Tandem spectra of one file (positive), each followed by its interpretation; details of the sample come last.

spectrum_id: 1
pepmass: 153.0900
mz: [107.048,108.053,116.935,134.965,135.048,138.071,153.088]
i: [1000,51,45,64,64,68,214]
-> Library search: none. Tentative formulas, best first: C9H13O2+ (score 0.36, explains 45%). Mass differences fit C2H6O to 107.048. Retention 1.4 min.

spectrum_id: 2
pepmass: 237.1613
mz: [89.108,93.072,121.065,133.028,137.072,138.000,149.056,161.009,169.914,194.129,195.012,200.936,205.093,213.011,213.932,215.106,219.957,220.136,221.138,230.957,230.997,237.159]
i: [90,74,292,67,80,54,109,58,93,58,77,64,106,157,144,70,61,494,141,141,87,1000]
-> The ion is C13H21N2O2+. A better scan would help confirm this. Retention 0.9 min.

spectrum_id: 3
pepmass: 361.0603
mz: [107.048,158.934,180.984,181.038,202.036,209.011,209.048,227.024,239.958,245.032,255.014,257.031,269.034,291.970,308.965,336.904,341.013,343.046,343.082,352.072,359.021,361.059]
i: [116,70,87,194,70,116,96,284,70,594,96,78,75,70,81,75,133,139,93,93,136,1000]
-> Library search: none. Tentative formulas, best first: C16H14N2O6P+ (score 0.22, explains 65%). Retention 1.4 min.

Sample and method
Organism or sample type: Homo sapiens
Mass spectrometer: impact
This injection: time: day 24; clinical group: healthy; extract: ethanol-water (9:1); method: C18 reverse phase, ESI positive, Maxis Impact HD; material: feces
Study: Malawi Legume Study
Accession: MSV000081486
